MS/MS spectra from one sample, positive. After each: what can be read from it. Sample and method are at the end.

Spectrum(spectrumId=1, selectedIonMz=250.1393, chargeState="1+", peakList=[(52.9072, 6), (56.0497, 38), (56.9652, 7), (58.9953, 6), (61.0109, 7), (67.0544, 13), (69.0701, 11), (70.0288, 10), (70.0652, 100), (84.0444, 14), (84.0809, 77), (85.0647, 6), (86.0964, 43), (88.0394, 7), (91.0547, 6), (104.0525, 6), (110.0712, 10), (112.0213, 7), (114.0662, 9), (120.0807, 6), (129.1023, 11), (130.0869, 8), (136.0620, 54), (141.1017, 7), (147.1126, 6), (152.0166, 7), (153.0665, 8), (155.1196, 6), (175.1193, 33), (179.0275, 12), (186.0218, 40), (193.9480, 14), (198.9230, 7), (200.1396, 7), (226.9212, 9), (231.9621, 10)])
Small ions: 147.1126 C6H15N2O2+, 130.0869 C6H12NO2+, 129.1023 C6H13N2O+, 114.0662 C4H8N3O+, 91.0547 C7H7+, 88.0394 C3H6NO2+, 86.0964 C5H12N+, 85.0647 C5H9O+, 84.0809 C5H10N+, 84.0444 C4H6NO+, 70.0652 C4H8N+, 70.0288 C3H4NO+, 69.0701 C5H9+, 67.0544 C5H7+, 56.0497 C3H6N+. Formula: undetermined. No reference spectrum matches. Retention time: 92 s.

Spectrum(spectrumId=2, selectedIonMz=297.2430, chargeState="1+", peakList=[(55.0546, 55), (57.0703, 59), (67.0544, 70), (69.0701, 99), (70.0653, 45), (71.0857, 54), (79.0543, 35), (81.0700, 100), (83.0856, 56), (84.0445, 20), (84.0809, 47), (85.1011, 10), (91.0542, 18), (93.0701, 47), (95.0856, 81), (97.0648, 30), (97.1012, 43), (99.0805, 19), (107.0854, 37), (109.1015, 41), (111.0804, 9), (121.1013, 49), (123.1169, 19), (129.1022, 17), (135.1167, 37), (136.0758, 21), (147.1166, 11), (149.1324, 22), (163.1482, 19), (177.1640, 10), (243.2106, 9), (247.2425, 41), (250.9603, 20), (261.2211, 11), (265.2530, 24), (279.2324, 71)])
Losses from the precursor: H2O to 279.2324, 2 H2O to 261.2211. Small ions: 163.1482 C12H19+, 149.1324 C11H17+, 135.1167 C10H15+, 123.1169 C9H15+, 121.1013 C9H13+, 111.0804 C7H11O+, 109.1015 C8H13+, 107.0854 C8H11+, 99.0805 C6H11O+, 97.1012 C7H13+, 97.0648 C6H9O+, 95.0856 C7H11+, 93.0701 C7H9+, 91.0542 C7H7+, 85.1011 C6H13+, 84.0809 C5H10N+, 84.0445 C4H6NO+, 83.0856 C6H11+, 81.0700 C6H9+, 79.0543 C6H7+, 71.0857 C5H11+, 70.0653 C4H8N+, 69.0701 C5H9+, 67.0544 C5H7+, 57.0703 C4H9+, 55.0546 C4H7+. Formula: undetermined. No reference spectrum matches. Retention time: 47 s.

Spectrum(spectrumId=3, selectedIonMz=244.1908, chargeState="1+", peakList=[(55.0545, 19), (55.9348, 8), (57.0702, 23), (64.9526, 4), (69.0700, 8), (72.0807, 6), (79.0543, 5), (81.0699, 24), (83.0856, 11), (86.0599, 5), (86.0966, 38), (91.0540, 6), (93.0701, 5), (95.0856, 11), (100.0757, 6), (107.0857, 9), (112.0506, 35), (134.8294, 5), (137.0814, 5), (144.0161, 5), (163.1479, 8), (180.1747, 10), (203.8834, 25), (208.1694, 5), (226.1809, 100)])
Likely formula C13H25NO3 ([M+H]+, ion C13H26NO3+). Estimated probability 0.81. Retention time: 450 s.
Assigned peaks: 226.1809 = C13H24NO2+ (H2O lost); 208.1694 = C13H22NO+ (2 H2O lost); 180.1747 = C12H22N+ (CH2O2 + H2O lost); 163.1479 = C12H19+ (CH7NO3 lost); 107.0857 = C8H11+ (C5H15NO3 lost); 100.0757 = C5H10NO+ (C8H16O2 lost); 95.0856 = C7H11+ (C6H15NO3 lost); 93.0701 = C7H9+ (C6H17NO3 lost); 91.0540 = C7H7+ (C6H19NO3 lost); 86.0966 = C5H12N+ (C8H14O3 lost); 86.0599 = C4H8NO+ (C9H18O2 lost); 83.0856 = C6H11+ (C7H15NO3 lost); 81.0699 = C6H9+ (C7H17NO3 lost); 79.0543 = C6H7+ (C7H19NO3 lost); 72.0807 = C4H10N+ (C9H16O3 lost); 69.0700 = C5H9+ (C8H17NO3 lost); 57.0702 = C4H9+ (C9H17NO3 lost); 55.0545 = C4H7+ (C9H19NO3 lost)

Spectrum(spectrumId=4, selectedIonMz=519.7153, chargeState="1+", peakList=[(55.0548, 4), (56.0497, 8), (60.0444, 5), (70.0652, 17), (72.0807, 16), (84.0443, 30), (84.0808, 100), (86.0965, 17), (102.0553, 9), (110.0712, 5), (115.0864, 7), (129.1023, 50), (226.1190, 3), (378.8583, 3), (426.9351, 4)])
Small ions: 129.1023 C6H13N2O+, 115.0864 C5H11N2O+, 110.0712 C5H8N3+, 102.0553 C4H8NO2+, 86.0965 C5H12N+, 84.0808 C5H10N+, 84.0443 C4H6NO+, 72.0807 C4H10N+, 70.0652 C4H8N+, 56.0497 C3H6N+. Formula: undetermined. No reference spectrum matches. Retention time: 377 s.

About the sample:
Organism or sample type: Mus musculus
Instrument: Q Exactive
Study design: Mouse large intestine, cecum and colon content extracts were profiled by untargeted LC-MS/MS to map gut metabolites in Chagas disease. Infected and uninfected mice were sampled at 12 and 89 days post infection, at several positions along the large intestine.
This injection: setting: 5 cm from anus; method: reverse phase C8, positive ESI, Q Exactive Plus, ddMS2; health: healthy; treatment: uninfected control; time: 12 days post infection; material: large intestine tissue
Study: Mice GIMap Large-Intestine Positive
